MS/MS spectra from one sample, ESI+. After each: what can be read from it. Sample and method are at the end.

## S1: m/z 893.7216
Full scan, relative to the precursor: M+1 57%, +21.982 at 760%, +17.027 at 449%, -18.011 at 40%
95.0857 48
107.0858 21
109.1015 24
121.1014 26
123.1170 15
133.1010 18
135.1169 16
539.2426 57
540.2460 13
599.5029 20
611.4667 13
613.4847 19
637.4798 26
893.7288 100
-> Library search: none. No confident formula. Small ions: 135.1169 C10H15+, 133.1010 C10H13+, 123.1170 C9H15+, 121.1014 C9H13+, 109.1015 C8H13+, 107.0858 C8H11+, 95.0857 C7H11+. Observed at 7.5 min. CE 30.

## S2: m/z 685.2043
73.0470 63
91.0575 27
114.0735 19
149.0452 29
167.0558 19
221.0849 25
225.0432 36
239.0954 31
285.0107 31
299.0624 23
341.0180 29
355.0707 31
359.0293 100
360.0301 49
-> Reads as siloxane background ion. Confidence 0.95. The spectrum may be mixed. Observed at 7.5 min. CE 30.

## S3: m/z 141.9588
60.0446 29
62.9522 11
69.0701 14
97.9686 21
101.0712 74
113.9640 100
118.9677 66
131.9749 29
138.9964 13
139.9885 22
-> Reads as inorganic or metal-containing ion. This scan alone may not settle the call. Confidence 0.78. Observed at 7.5 min. CE 30.

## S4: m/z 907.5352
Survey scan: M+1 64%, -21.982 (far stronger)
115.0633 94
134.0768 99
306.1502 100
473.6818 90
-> [M+Na]+ of C55H72N4O6; a weak lead is Pheophytin-b, C=Cc1c(C)c2cc3nc(c4c5[nH]c(cc6nc(cc1[nH]2)C(C=O)=C6CC)c(C)c5C(=O)C4C(=O)OC)C(CCC(=O)OCC=C(C)CCCC(C)CCCC(C)CCCC(C)C)C3C or something close to it. Likely class: Tetrapyrroles and derivatives. Another ion of the same compound would help confirm this. Confidence 0.60. Observed at 7.5 min. CE 30.
Peak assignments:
306.1502: C20H20NO2+

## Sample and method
MS platform: Thermo Orbitrap Exploris 120
Study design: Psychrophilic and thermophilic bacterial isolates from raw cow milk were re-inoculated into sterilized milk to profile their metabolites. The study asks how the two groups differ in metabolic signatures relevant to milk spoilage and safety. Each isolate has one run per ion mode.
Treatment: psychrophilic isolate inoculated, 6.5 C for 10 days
Method: positive ion mode
Material: sterilized milk culture
Group: psychrophile
Strain: isolate B61
Data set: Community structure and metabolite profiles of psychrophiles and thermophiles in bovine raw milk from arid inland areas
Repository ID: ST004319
